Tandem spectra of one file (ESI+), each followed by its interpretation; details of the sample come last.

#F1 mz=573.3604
89.0592 = 8 (C4H9O2+), 133.0871 = 9, 153.0525 = 8 (C6H10NaO3+), 155.0664 = 7 (C6H12NaO3+), 171.0612 = 18 (C6H12NaO4+),
197.0771 = 16 (C8H14NaO4+), 199.0944 = 15, 213.0704 = 7, 227.1983 = 9, 228.0970 = 11,
243.1203 = 18 (C10H20NaO5+), 281.1719 = 7 (C14H26NaO4+), 302.1311 = 12, 315.1413 = 26, 329.1607 = 8,
343.1729 = 7, 371.2043 = 8, 386.2271 = 9, 387.2345 = 6 (C18H36NaO7+), 415.2298 = 99 (C19H36NaO8+),
416.2337 = 13, 431.2245 = 100 (C19H36NaO9+), 432.2262 = 14, 513.3388 = 5 (C26H50NaO8+ loss of C2H4O2), 570.3691 = 35,
570.8709 = 8, 571.3673 = 12, 573.3612 = 50 (precursor)
Call: Likely formula C28H54O10 ([M+Na]+, ion C28H54NaO10+). RT 6.3 min.
Ranked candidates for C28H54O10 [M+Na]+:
CCCCCCCCC1OOC(CCCCCCCC(=O)OCCOCCOCCOCCOCCO)O1 (in silico) (22%)
something else (78%)

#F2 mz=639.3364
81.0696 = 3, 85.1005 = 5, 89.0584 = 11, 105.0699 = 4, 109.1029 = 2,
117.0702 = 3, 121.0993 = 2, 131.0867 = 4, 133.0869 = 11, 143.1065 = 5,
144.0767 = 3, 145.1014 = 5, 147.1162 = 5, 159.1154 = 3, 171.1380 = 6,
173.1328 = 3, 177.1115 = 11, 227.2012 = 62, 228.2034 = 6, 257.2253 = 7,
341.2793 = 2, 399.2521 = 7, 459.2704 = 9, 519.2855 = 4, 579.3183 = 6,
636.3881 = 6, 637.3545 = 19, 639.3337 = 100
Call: Precursor loses C6H12O6 to 459.2704. By mass alone: 147.1162 C11H15+, 143.1065 C8H15O2+, 105.0699 C8H9+, 85.1005 C6H13+, 81.0696 C6H9+. RT 5.6 min.

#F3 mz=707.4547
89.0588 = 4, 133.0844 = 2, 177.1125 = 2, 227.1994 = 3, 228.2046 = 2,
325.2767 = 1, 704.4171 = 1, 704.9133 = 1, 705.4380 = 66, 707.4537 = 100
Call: Best ion formula, uncertain: C34H68NaO13+. This ion alone may not settle the call. RT 5.6 min.

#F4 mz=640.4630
89.0598 = 3, 133.0852 = 3, 143.1065 = 12 (C8H15O2+), 171.1380 = 100 (C10H19O2+), 172.1411 = 9,
199.1698 = 17, 255.2327 = 14, 269.2467 = 8 (C17H33O2+), 625.4484 = 2, 640.4618 = 28 (precursor)
Call: Tentatively CCCCCCCC(=O)OCCOCCOCCOCCOCCOCCOCCOCCOC(=O)CCCCCCC or a related isomer (C32H62O11, [M+NH4]+). Class: Fatty Acyls. RT 6.3 min.
Ranked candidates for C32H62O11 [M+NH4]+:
CCCCCCCC(=O)OCCOCCOCCOCCOCCOCCOCCOCCOC(=O)CCCCCCC (35%)
CCCCCCCCCC(=O)OCCOCCOCCOCCOCCOCCOCCOCCOC(=O)CCCCC (32%)
something else (33%)

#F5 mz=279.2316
79.0534 = 11 (C6H7+), 81.0693 = 67 (C6H9+), 83.0855 = 7 (C6H11+), 91.0538 = 9 (C7H7+), 93.0703 = 7 (C7H9+),
95.0850 = 100 (C7H11+), 101.0634 = 5, 109.1006 = 35 (C8H13+), 119.0862 = 9, 121.0665 = 7,
121.1006 = 7 (C9H13+), 123.1171 = 19 (C9H15+), 124.1201 = 6, 127.0761 = 7, 131.0831 = 13,
133.1000 = 6 (C10H13+), 135.1185 = 7, 137.1321 = 22 (C10H17+), 150.1054 = 5, 163.1119 = 11 (C11H15O+),
163.1471 = 7 (C12H19+), 173.1348 = 8, 181.1226 = 5 (C11H17O2+ loss of C7H14), 191.1492 = 10, 195.1412 = 11,
223.1732 = 9, 261.2201 = 12 (C18H29O+ loss of H2O), 279.2314 = 88 (precursor)
Call: Likely the lipid FA 18:3 (C18H30O2, [M+H]+). RT 6.2 min.

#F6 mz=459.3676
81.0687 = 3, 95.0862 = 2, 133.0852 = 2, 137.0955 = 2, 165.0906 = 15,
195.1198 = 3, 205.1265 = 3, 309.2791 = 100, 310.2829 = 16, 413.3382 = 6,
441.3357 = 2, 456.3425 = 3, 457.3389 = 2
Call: Likely formula C26H50O6 ([M+H]+, ion C26H51O6+). RT 7.0 min.

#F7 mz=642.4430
133.0848 = 3, 205.1071 = 2, 227.2007 = 100 (C14H27O2+), 228.2038 = 13, 597.4175 = 2,
639.3354 = 3, 642.4420 = 33 (precursor)
Call: Tentatively CCCCCCCCCCCC(=O)OCCOCCOCCOCCOCCOCCOCCOCCOCCC(=O)O or a related isomer (C31H60O12, [M+NH4]+). RT 5.7 min.
Ranked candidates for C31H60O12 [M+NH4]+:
CCCCCCCCCCCC(=O)OCCOCCOCCOCCOCCOCCOCCOCCOCCC(=O)O (30%)
CCCCCCCCCCCC(=O)OCCOCCOCCOCCOCCOCCOCCOCCOCC(=O)OC (18%)
something else (52%)

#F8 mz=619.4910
321.2397 = 100 (C18H34NaO3+), 322.2426 = 19, 617.3874 = 6
Call: Best ion formula, uncertain: C36H68NaO6+. RT 5.7 min.

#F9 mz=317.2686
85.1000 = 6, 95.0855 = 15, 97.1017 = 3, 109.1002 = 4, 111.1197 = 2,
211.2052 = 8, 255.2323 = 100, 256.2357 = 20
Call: Best ion formula, uncertain: C18H37O4+. This spectrum alone may not be enough to confirm it. RT 6.1 min.

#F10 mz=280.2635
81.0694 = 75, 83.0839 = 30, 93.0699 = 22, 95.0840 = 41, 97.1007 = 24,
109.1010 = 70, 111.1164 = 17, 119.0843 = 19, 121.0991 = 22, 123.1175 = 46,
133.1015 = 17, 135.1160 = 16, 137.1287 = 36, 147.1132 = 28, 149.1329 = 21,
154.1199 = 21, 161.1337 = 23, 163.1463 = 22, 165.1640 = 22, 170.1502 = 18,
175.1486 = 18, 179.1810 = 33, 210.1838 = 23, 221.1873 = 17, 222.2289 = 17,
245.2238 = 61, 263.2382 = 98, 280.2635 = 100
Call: Best ion formula, uncertain: C18H34NO+. This spectrum alone may not be enough to confirm it. RT 5.9 min.

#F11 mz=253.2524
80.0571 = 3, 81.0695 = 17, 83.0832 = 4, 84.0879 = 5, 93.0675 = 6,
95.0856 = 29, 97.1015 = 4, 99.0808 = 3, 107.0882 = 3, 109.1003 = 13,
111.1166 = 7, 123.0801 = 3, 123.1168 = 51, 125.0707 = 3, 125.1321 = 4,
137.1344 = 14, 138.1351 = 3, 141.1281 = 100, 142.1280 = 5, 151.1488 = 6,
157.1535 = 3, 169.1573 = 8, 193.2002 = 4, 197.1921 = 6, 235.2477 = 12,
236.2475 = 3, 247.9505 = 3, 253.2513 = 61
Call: Best ion formula, uncertain: C17H33O+. This spectrum alone may not be enough to confirm it. RT 5.7 min.

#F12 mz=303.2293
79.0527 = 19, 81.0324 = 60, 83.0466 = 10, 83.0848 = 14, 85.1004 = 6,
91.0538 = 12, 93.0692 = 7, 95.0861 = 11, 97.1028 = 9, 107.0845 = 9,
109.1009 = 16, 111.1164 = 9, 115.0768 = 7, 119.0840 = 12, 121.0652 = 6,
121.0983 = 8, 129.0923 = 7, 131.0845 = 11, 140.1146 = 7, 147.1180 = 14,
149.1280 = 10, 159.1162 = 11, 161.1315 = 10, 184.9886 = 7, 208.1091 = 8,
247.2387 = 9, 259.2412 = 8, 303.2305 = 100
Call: By mass alone: 161.1315 C12H17+, 159.1162 C12H15+, 149.1280 C6H17N2O2+, 131.0845 C10H11+, 111.1164 C8H15+, 109.1009 C8H13+, 93.0692 C7H9+, 91.0538 C7H7+, 85.1004 C6H13+, 83.0848 C6H11+. Often a marker: 91.0538 (benzyl or tropylium); isomers are possible. RT 6.5 min.

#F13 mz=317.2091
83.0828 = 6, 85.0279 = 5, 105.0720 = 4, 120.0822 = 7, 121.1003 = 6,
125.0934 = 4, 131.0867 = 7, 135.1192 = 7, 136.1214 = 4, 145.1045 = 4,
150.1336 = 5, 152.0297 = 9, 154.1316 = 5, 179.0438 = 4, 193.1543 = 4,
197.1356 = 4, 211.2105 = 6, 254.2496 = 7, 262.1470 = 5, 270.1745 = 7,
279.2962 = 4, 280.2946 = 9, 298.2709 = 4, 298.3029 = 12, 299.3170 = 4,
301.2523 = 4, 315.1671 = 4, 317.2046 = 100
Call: By mass alone: 121.1003 C9H13+, 85.0279 C4H5O2+. RT 5.0 min.

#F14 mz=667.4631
133.0864 = 3, 143.1066 = 16 (C8H15O2+), 171.1377 = 100 (C10H19O2+), 172.1425 = 8, 199.1697 = 23,
255.2324 = 16, 256.2372 = 3, 664.4353 = 4, 665.4238 = 7
Call: Best ion formula, uncertain: C34H67O12+. This ion alone may not settle the call. RT 6.3 min.

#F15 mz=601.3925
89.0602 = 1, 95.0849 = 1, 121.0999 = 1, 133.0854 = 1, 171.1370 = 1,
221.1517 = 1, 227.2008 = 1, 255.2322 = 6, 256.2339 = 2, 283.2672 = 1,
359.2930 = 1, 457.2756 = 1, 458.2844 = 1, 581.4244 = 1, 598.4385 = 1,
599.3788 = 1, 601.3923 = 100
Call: The ion is C30H58NaO10+. This ion alone may not settle the call. RT 6.4 min.

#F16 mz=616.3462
85.1010 = 9 (C6H13+), 89.0570 = 19, 106.0639 = 7 (C7H8N+), 119.0859 = 15 (C9H11+), 122.0602 = 15 (C7H8NO+),
133.0848 = 20 (C6H13O3+), 152.0699 = 24 (C8H10NO2+), 188.0901 = 29 (C8H14NO4+), 199.1681 = 100 (C12H23O2+), 200.1718 = 22,
201.1620 = 7 (C15H21+), 220.0381 = 6, 224.1159 = 7, 227.1989 = 9 (C14H27O2+), 276.0639 = 6,
286.0645 = 6, 313.2750 = 34 (C22H35N+•), 361.2426 = 8, 377.2358 = 6, 454.2892 = 9,
514.2894 = 11 (C26H45NO7P+), 532.3085 = 86, 533.3080 = 24 (C26H48NO8P+•), 534.3090 = 10, 562.3154 = 14,
580.3253 = 27, 581.3303 = 7, 616.3419 = 22 (precursor)
Call: Best ion formula, uncertain: C27H55NO12P+. RT 4.7 min.
Ranked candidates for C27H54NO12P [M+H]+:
CCCCCCCCCCCCCCCC(=O)OCC(O)COP(=O)(O)OCCNCC1(O)OCC(O)C(O)C1O (23%)
CCCCCCCCCCCCCCCC(=O)OC(CO)COP(=O)(O)OCCNCC1(O)OCC(O)C(O)C1O (6%)
something else (71%)

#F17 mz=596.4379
171.1380 = 100 (C10H19O2+), 172.1415 = 10, 255.2319 = 6, 269.2461 = 3, 596.4381 = 17 (precursor)
Call: [M+NH4]+ of C30H58O10; best candidate, uncertain: CCCCCCCC(=O)OCCOCCOCCOCCOCCOCCOCCOC(=O)CCCCCCC. RT 6.3 min.
Ranked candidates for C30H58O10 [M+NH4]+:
CCCCCCCC(=O)OCCOCCOCCOCCOCCOCCOCCOC(=O)CCCCCCC (50%)
CCCCCCCCCC(=O)OCCOCCOCCOCCOCCOCCOCCOC(=O)CCCCC (22%)
CCCCCCCC(=O)OCCOCCOCCOCCOCCOCCOCCOC(=O)C(CC)CCCC (4%)
something else (24%)

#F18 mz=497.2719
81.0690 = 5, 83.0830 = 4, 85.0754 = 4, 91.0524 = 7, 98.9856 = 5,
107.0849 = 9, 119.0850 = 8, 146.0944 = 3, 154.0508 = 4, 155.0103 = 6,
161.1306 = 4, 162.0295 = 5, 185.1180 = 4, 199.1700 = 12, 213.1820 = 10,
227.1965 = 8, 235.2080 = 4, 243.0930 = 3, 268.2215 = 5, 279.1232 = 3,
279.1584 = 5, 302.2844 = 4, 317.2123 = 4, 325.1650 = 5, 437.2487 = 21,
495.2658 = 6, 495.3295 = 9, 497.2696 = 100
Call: Precursor loses C2H4O2 to 437.2487. By mass alone: 119.0850 C9H11+, 107.0849 C8H11+, 85.0754 C4H9N2+. RT 5.0 min.

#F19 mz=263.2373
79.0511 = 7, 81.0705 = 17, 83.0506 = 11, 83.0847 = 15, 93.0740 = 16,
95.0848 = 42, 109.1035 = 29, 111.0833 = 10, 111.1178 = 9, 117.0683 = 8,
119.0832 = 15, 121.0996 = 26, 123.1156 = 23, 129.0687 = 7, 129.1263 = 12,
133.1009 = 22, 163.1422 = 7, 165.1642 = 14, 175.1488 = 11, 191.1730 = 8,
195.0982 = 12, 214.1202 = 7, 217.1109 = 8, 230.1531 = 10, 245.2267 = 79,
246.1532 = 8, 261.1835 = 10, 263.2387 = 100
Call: Precursor loses H2O to 245.2267. By mass alone: 133.1009 C10H13+, 95.0848 C7H11+. RT 5.1 min.

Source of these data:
Species: Homo sapiens
Acquired on: maXis
Extract: 90% ethanol-water
Material: feces (swab extract)
Study: AMG Veg 500 09222016
MassIVE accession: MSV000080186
